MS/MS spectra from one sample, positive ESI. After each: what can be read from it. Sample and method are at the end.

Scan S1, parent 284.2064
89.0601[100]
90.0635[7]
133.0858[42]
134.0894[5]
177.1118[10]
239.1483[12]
[M+NH4]+ of C12H26O6; best candidate, uncertain: 3,6,9,12,15-Pentaoxaheptadecan-1-ol, CCOCCOCCOCCOCCOCCO. Likely class: Organooxygen compounds. (p = 0.53). tR 126 s.
Fragment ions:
  m/z 89.0601 C4H9O2+
  m/z 133.0858 C6H13O3+
Ranked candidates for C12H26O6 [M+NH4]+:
  3,6,9,12,15-Pentaoxaheptadecan-1-ol, CCOCCOCCOCCOCCOCCO (0.53)
  something else (0.47)

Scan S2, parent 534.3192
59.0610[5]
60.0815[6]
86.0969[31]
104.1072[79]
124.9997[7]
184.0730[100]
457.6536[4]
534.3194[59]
Likely the lipid PC 18:2 (C26H48NO8P, [M+H]+). (p = 0.88). tR 151 s.
Fragment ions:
  m/z 60.0815 C3H10N+
  m/z 86.0969 C5H12N+
  m/z 104.1072 C5H14NO+
  m/z 124.9997 C2H6O4P+
  m/z 184.0730 C5H15NO4P+
  m/z 534.3194 C26H49NO8P+ (precursor)

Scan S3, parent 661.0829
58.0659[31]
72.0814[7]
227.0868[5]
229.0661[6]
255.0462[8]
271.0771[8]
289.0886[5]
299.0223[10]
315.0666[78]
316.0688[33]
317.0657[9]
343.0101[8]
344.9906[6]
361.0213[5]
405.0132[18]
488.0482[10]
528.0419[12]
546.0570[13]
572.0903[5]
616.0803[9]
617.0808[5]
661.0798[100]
Small ions: 72.0814 C4H10N+. tR 91 s.

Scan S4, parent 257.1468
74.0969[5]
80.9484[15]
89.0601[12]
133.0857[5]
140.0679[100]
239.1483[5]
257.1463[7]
Small ions: 133.0857 C6H13O3+, 89.0601 C4H9O2+. tR 97 s.

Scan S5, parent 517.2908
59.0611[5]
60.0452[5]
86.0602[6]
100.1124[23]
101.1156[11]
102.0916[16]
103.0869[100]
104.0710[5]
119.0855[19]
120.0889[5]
Ion formula probably C28H41N2O7+. Another ion of the same compound would help confirm this. (p = 0.55). tR 134 s.
Fragment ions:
  m/z 59.0611 C2H7N2+
  m/z 60.0452 C2H6NO+
  m/z 86.0602 C4H8NO+
  m/z 100.1124 C6H14N+
  m/z 102.0916 C5H12NO+
  m/z 103.0869 C4H11N2O+
  m/z 104.0710 C4H10NO2+
  m/z 119.0855 C9H11+

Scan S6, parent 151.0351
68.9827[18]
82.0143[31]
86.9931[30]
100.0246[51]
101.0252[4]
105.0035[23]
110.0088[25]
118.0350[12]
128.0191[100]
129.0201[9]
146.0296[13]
Likely magnesium adduct ion: MgC5H7N2O2+. (p = 0.79). tR 90 s.

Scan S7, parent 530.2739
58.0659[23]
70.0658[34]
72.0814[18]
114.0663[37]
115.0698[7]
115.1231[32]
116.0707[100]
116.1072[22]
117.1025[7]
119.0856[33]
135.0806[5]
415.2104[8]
Small ions: 119.0856 C9H11+, 117.1025 C5H13N2O+, 116.1072 C6H14NO+, 116.0707 C5H10NO2+, 115.1231 C6H15N2+, 114.0663 C4H8N3O+, 72.0814 C4H10N+, 70.0658 C4H8N+. tR 128 s.

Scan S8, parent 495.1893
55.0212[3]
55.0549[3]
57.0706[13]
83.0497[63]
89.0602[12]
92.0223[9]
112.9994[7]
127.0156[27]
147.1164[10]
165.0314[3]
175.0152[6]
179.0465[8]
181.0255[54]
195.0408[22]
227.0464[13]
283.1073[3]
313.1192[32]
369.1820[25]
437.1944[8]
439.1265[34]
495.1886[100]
Small ions: 89.0602 C4H9O2+, 83.0497 C5H7O+. tR 134 s.

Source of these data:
Acquired on: Q-Exactive MS
Study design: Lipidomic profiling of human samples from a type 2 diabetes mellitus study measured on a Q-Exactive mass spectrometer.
Run type: pooled QC
Project: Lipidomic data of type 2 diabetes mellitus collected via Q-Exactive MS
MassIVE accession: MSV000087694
